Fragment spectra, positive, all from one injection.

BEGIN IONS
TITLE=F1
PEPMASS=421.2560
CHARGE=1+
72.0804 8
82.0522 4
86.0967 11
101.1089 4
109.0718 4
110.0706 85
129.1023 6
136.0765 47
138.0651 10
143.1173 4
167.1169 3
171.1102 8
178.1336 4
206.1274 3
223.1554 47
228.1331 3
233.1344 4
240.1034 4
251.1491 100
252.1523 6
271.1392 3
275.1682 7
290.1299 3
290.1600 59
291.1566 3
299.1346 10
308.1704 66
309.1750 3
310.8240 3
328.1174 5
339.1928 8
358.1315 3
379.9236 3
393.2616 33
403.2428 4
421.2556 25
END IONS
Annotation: Mass differences fit CO to 393.2616. Fragments with one fitting formula: 129.1023 C6H13N2O+, 110.0706 C5H8N3+, 86.0967 C5H12N+, 72.0804 C4H10N+. Candidate ion formulas, none certain: C20H33N6O4+ (73% of fragment height).

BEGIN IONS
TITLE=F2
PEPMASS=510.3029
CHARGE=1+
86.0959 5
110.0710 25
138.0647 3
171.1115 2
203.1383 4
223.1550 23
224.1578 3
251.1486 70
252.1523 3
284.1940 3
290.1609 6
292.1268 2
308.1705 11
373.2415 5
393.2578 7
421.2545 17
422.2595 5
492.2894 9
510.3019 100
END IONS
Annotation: [M+H]+ of C23H39N7O6; a weak lead is CC(C)CC(NC(=O)CNC(=O)C(CC(C)C)NC(=O)C(N)Cc1cnc[nH]1)C(=O)NC(C)C(=O)O or something close to it. Likely class: Polypeptides.
Candidates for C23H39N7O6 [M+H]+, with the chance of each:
- CC(C)CC(NC(=O)CNC(=O)C(CC(C)C)NC(=O)C(N)Cc1cnc[nH]1)C(=O)NC(C)C(=O)O, p=32%
- CCC(C)C(NC(=O)C(N)Cc1cnc[nH]1)C(=O)NCC(=O)NC(CC(C)C)C(=O)NC(C)C(=O)O (in silico), p=3%
- other, p=65%
Annotated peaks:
- 86.0959 C5H12N+
- 110.0710 C5H8N3+
- 203.1383 C9H19N2O3+
- 223.1550 C11H19N4O+
- 290.1609 C14H20N5O2+
- 308.1705 C14H22N5O3+
- 421.2545 C20H33N6O4+ (C3H7NO2 lost)
- 510.3019 C23H40N7O6+ precursor

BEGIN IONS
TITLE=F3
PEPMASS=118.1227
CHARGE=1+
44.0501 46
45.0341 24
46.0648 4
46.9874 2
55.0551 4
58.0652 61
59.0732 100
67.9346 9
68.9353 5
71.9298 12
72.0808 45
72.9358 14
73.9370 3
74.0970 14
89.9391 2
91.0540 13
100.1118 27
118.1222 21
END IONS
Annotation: [M+H]+ of C6H15NO, probably N,N-Diethylethanolamine, CCN(CC)CCO. Likely class: Organonitrogen compounds.
Candidates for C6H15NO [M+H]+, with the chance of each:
- N,N-Diethylethanolamine, CCN(CC)CCO, p=79%
- other, p=21%
Annotated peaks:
- 44.0501 C2H6N+ (C4H10O lost)
- 45.0341 C2H5O+ (C4H11N lost)
- 55.0551 C4H7+ (C2H9NO lost)
- 58.0652 C3H8N+ (C3H8O lost)
- 72.0808 C4H10N+ (C2H6O lost)
- 74.0970 C4H12N+ (C2H4O lost)
- 100.1118 C6H14N+ (H2O lost)
- 118.1222 C6H16NO+ precursor

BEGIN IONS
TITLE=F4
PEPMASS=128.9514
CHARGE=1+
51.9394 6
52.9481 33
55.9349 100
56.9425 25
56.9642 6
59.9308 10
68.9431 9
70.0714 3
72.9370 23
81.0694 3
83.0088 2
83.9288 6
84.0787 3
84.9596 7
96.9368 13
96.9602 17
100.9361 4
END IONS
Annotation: Reads as inorganic or metal-containing ion.

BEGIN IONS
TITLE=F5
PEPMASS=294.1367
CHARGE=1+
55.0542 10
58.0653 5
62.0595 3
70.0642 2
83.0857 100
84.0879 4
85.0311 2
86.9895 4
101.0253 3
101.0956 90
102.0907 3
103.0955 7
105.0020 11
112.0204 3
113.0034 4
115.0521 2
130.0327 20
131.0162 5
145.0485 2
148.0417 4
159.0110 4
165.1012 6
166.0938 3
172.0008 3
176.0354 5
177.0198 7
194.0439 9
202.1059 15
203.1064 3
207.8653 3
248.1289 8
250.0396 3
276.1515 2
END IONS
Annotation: Ion C12H24NO5S+, likely [M+H]+ of C12H23NO5S; structure open. Likely class: Carboxylic acids and derivatives.
Candidates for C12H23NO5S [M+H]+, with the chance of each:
- NC(CSCCC(=O)OCCCCCCO)C(=O)O (in silico), p=18%
- other, p=82%
Annotated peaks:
- 55.0542 C4H7+
- 58.0653 C3H8N+
- 83.0857 C6H11+
- 101.0956 C6H13O+
- 130.0327 C5H8NOS+
- 131.0162 C5H7O2S+
- 202.1059 C9H16NO4+ (C3H8OS lost)

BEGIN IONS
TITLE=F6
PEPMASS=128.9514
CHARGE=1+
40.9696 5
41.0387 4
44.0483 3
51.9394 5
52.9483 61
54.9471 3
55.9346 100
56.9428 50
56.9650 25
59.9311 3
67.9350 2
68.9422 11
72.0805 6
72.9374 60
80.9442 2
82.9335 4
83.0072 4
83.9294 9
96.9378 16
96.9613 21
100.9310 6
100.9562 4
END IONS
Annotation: Reads as inorganic or metal-containing ion.

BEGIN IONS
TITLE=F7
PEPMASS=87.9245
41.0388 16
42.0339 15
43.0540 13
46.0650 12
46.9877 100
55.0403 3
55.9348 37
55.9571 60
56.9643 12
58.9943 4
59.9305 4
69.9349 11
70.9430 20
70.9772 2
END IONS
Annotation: Reads as inorganic or metal-containing ion.

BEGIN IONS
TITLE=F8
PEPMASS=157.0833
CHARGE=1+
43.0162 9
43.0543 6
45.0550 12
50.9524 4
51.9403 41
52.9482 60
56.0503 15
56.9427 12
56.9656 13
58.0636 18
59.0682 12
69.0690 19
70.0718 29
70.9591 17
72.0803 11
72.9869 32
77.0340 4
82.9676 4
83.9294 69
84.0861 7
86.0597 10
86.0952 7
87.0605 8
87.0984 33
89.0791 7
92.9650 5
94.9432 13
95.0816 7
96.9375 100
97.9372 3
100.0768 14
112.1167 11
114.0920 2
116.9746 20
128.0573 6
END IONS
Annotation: Fragments with one fitting formula: 86.0597 C4H8NO+, 43.0543 C3H7+.

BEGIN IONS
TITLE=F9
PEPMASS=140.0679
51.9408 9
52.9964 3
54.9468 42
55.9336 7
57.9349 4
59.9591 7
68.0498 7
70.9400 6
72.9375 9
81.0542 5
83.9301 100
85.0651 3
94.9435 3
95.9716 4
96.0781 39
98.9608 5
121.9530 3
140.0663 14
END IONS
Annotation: Best ion formula, uncertain: C5H11NNaO2+. The call may need more than this one scan. Some main peaks are unassigned, so the spectrum may be mixed.

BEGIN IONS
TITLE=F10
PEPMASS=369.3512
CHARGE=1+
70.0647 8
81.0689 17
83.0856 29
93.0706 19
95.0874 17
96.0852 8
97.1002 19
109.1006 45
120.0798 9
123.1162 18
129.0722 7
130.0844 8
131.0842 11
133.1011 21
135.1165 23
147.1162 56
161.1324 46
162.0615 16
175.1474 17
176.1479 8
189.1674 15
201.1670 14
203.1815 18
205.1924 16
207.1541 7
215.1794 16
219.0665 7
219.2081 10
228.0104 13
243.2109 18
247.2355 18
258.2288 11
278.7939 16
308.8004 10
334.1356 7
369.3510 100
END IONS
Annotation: Fragments with one fitting formula: 161.1324 C12H17+, 147.1162 C11H15+, 135.1165 C10H15+, 133.1011 C10H13+, 123.1162 C9H15+, 109.1006 C8H13+, 83.0856 C6H11+, 70.0647 C4H8N+.

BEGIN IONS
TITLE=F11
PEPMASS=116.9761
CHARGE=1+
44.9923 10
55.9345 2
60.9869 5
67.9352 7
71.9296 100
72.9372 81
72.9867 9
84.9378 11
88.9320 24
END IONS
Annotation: Reads as inorganic or metal-containing ion.

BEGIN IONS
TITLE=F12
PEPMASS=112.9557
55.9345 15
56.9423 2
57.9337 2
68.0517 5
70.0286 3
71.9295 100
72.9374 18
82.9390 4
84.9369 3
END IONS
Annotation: Reads as inorganic or metal-containing ion.

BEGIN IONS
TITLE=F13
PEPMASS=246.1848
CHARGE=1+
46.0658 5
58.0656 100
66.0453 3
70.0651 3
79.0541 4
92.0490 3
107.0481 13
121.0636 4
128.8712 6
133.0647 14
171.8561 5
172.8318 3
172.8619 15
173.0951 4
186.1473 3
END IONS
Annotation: [M+H-H2O]+ of C16H25NO2, probably Desvenlafaxine, CN(C)CC(c1ccc(O)cc1)C1(O)CCCCC1. Likely class: Organooxygen compounds.
Candidates, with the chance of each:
- Desvenlafaxine, CN(C)CC(c1ccc(O)cc1)C1(O)CCCCC1 as [M+H-H2O]+, p=76%
- 4-[1-(cyclohexen-1-yl)-2-(dimethylamino)ethyl]phenol, CN(C)CC(C1=CCCCC1)c1ccc(O)cc1 as [M+H]+, p=7%
- other, p=17%
Annotated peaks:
- 46.0658 C2H8N+
- 58.0656 C3H8N+ dimethyliminium
- 79.0541 C6H7+
- 107.0481 C7H7O+
- 133.0647 C9H9O+

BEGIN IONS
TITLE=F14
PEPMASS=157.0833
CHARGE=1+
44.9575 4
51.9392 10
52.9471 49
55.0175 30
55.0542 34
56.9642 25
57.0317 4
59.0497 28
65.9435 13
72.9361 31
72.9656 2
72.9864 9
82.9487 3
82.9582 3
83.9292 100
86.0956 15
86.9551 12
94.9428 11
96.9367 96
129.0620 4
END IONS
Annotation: Fragments with one fitting formula: 59.0497 C3H7O+.

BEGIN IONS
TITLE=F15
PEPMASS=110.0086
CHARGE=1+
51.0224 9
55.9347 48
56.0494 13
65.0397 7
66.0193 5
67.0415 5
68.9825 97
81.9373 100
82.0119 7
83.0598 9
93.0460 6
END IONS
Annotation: Reads as inorganic or metal-containing ion.

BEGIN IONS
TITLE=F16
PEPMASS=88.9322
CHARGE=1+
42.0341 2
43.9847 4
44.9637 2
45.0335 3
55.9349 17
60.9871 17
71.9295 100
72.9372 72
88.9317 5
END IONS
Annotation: Reads as inorganic or metal-containing ion.

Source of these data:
Organism or sample type: Homo sapiens
Mass spectrometer: 6545 Q-TOF LC/MS
Study: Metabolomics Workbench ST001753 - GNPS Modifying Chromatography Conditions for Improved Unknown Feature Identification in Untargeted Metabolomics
Keywords: GNPS
